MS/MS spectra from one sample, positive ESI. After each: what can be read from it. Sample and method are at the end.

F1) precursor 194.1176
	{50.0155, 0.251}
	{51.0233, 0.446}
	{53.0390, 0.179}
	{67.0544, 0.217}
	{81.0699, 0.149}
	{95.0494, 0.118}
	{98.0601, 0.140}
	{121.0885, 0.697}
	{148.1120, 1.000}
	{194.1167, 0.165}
Ion C11H16NO2+, likely [M+H]+ of C11H15NO2; structure open. Class: Carboxylic acids and derivatives. (p = 0.90). RT = 8.0 min.
Possible structures for C11H15NO2 [M+H]+ (probability): 2-(2,6-dimethylanilino)propanoic acid, Cc1cccc(C)c1NC(C)C(=O)O 11%; 2-(3,5-dimethylanilino)propanoic acid, Cc1cc(C)cc(NC(C)C(=O)O)c1 5%; not listed 84%
Fragment ions: 50.0155 C4H2+•; 51.0233 C4H3+; 53.0390 C4H5+; 67.0544 C5H7+; 81.0699 C6H9+; 95.0494 C6H7O+ loss of C5H9NO; 98.0601 C5H8NO+ loss of C6H8O; 121.0885 C8H11N+•; 148.1120 C10H14N+ loss of CH2O2; 194.1167 C11H16NO2+ precursor

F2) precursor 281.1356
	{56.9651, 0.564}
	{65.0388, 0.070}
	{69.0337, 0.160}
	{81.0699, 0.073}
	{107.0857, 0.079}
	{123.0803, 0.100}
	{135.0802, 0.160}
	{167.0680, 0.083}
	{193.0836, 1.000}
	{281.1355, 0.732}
Low-mass fragments fit 107.0857 C8H11+, 81.0699 C6H9+, 69.0337 C4H5O+, 65.0388 C5H5+. RT = 8.1 min

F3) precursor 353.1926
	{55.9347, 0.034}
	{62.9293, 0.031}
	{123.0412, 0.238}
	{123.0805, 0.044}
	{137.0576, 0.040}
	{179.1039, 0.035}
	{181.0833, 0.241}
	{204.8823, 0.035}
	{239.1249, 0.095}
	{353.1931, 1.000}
Ion formula probably C17H30NaO6+. (p = 0.65). RT = 8.3 min.
Fragment ions: 123.0412 C5H8NaO2+; 123.0805 C8H11O+; 137.0576 C6H10NaO2+; 179.1039 C9H16NaO2+; 181.0833 C8H14NaO3+; 239.1249 C11H20NaO4+; 353.1931 C17H30NaO6+ precursor

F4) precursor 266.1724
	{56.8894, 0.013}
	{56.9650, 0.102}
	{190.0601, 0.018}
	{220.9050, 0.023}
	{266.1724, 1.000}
Ion formula probably C13H25NNaO3+. Another ion of the same compound would help confirm this. RT = 8.9 min

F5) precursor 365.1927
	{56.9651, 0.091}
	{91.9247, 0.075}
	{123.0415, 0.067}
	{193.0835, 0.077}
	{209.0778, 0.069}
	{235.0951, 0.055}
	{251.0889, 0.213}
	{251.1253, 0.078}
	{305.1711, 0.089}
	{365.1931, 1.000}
Ion formula probably C18H30NaO6+. (p = 0.81). RT = 9.3 min.
Fragment ions: 123.0415 C5H8NaO2+; 193.0835 C9H14NaO3+; 209.0778 C9H14NaO4+; 235.0951 C11H16NaO4+; 251.0889 C11H16NaO5+; 251.1253 C12H20NaO4+; 305.1711 C16H26NaO4+ loss of C2H4O2; 365.1931 C18H30NaO6+ precursor

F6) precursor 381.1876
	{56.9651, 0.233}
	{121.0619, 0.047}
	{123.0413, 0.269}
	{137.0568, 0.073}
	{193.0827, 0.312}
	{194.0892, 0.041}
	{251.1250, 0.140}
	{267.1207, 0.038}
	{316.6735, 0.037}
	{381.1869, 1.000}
Ion formula probably C18H30NaO7+. (p = 0.61). RT = 9.4 min.
Fragment ions: 121.0619 C6H10NaO+; 123.0413 C5H8NaO2+; 137.0568 C6H10NaO2+; 193.0827 C9H14NaO3+; 251.1250 C12H20NaO4+; 267.1207 C12H20NaO5+; 381.1869 C18H30NaO7+ precursor

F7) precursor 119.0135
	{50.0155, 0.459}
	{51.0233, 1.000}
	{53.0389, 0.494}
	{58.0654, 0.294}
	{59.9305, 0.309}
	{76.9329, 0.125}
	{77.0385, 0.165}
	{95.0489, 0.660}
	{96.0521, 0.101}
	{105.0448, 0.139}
Low-mass fragments fit 53.0389 C4H5+. RT = 9.5 min

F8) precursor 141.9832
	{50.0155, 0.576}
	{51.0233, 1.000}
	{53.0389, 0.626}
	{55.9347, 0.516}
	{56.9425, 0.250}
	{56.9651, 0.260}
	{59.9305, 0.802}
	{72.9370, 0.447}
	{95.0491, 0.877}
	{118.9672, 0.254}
Unassigned. RT = 9.5 min

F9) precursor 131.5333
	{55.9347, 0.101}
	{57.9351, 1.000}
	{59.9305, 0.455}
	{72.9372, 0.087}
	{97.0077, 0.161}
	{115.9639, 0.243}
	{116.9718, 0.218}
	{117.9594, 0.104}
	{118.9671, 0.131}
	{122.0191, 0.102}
Reads as inorganic or metal-containing ion. (p = 0.80). RT = 9.5 min

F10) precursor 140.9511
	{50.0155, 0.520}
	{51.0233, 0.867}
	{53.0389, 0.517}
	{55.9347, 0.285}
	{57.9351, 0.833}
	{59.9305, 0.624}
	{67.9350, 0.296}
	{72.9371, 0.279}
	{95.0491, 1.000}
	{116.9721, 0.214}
No annotation. RT = 9.6 min

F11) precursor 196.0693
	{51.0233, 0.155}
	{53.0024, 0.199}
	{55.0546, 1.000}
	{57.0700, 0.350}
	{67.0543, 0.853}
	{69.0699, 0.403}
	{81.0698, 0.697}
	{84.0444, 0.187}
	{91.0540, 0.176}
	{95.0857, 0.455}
Low-mass fragments fit 84.0444 C4H6NO+. Commonly read as 84.0444 (glutamate or glutamine fragment), though other structures fit. RT = 9.8 min

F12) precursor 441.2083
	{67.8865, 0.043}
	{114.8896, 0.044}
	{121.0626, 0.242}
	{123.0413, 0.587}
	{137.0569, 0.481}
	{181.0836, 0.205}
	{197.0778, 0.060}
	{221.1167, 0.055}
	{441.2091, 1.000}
Ion formula probably C20H34NaO9+. (p = 0.65). RT = 10.7 min.
Fragment ions: 121.0626 C6H10NaO+; 123.0413 C5H8NaO2+; 137.0569 C6H10NaO2+; 181.0836 C8H14NaO3+; 197.0778 C8H14NaO4+; 221.1167 C13H17O3+; 441.2091 C20H34NaO9+ precursor

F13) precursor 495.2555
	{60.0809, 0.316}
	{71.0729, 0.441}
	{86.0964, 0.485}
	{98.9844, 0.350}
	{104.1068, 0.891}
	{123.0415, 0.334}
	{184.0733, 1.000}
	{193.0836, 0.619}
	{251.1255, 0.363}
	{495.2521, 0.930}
Low-mass fragments fit 104.1068 C5H14NO+, 86.0964 C5H12N+, 60.0809 C3H10N+. Commonly read as 104.1068 (choline), though other structures fit. RT = 10.9 min

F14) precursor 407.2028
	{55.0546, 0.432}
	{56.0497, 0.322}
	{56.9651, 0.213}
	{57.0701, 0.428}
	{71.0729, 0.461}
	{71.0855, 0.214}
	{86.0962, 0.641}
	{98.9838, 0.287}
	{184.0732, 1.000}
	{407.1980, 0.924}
Low-mass fragments fit 86.0962 C5H12N+, 71.0855 C5H11+, 57.0701 C4H9+, 56.0497 C3H6N+, 55.0546 C4H7+. RT = 10.9 min

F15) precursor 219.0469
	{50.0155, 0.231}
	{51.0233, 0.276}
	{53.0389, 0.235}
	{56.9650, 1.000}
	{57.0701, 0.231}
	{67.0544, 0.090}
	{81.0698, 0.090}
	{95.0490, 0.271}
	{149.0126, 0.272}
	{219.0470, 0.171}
Ion formula C12H11O2S+; adduct and structure open. This scan alone may not settle the call. RT = 12.5 min

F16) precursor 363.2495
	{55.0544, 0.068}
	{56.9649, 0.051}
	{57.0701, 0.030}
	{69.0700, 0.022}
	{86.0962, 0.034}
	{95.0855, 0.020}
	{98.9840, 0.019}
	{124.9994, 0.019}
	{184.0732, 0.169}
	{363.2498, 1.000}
Low-mass fragments fit 95.0855 C7H11+, 86.0962 C5H12N+, 69.0700 C5H9+, 57.0701 C4H9+, 55.0544 C4H7+. RT = 12.6 min

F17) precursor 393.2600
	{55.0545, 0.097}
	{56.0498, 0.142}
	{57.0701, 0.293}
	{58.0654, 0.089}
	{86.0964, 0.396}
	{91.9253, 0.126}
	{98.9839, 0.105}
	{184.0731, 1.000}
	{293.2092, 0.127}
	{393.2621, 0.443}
Low-mass fragments fit 86.0964 C5H12N+, 58.0654 C3H8N+, 57.0701 C4H9+, 56.0498 C3H6N+, 55.0545 C4H7+. RT = 12.7 min

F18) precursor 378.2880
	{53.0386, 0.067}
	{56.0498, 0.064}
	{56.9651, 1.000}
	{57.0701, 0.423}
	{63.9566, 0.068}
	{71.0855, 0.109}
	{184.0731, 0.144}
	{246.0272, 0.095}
Low-mass fragments fit 71.0855 C5H11+, 57.0701 C4H9+, 56.0498 C3H6N+, 53.0386 C4H5+. RT = 12.8 min

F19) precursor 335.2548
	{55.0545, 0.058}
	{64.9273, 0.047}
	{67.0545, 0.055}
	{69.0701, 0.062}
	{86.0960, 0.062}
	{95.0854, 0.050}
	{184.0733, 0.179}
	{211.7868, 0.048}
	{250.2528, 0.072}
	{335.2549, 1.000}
Low-mass fragments fit 95.0854 C7H11+, 86.0960 C5H12N+, 69.0701 C5H9+, 67.0545 C5H7+, 55.0545 C4H7+. RT = 13.3 min

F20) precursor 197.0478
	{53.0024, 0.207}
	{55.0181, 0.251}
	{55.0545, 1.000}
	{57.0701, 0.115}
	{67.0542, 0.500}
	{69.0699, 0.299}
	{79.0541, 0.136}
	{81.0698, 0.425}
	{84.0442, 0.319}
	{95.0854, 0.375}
Formula candidates: C9H10ClN2O+, score 0.38. Low-mass fragments fit 84.0442 C4H6NO+, 81.0698 C6H9+, 79.0541 C6H7+, 69.0699 C5H9+, 67.0542 C5H7+, 57.0701 C4H9+, 55.0545 C4H7+, 55.0181 C3H3O+. Commonly read as 84.0442 (glutamate or glutamine fragment), though other structures fit. RT = 13.6 min

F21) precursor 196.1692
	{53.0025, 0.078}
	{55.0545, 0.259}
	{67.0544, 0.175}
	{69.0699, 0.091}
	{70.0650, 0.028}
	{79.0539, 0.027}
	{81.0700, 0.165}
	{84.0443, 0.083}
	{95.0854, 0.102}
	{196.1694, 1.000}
Ion C12H22NO+, likely [M+H]+ of C12H21NO; structure open. (p = 0.72). RT = 14.8 min.
Possible structures for C12H21NO [M+H]+ (probability): 5-[(E)-oct-1-enyl]pyrrolidin-2-one, CCCCCCC=CC1CCC(=O)N1 16%; not listed 84%
Fragment ions: 53.0025 C3HO+; 55.0545 C4H7+; 67.0544 C5H7+; 69.0699 C5H9+; 70.0650 C4H8N+; 79.0539 C6H7+; 81.0700 C6H9+; 84.0443 C4H6NO+; 95.0854 C7H11+; 196.1694 C12H22NO+ precursor

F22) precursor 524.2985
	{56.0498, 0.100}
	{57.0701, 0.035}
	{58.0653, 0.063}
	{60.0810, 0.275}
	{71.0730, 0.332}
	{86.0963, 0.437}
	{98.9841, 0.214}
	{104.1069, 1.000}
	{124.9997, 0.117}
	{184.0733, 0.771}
Tentatively the lipid PC 16:1;O (C24H46NO9P, [M+H]+). (p = 0.69). RT = 14.8 min.
Fragment ions: 56.0498 C3H6N+; 58.0653 C3H8N+; 60.0810 C3H10N+; 86.0963 C5H12N+; 98.9841 H4O4P+; 104.1069 C5H14NO+; 124.9997 C2H6O4P+; 184.0733 C5H15NO4P+

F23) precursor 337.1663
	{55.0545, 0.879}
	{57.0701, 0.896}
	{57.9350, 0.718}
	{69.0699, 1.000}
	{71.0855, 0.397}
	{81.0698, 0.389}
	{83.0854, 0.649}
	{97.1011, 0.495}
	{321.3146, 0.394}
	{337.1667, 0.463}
Low-mass fragments fit 97.1011 C7H13+, 83.0854 C6H11+, 81.0698 C6H9+, 71.0855 C5H11+, 69.0699 C5H9+, 57.0701 C4H9+, 55.0545 C4H7+. RT = 15.3 min

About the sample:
Sample origin: Homo sapiens
Acquired on: Q Exactive
Clinical group: first episode psychosis
Material: plasma
Title: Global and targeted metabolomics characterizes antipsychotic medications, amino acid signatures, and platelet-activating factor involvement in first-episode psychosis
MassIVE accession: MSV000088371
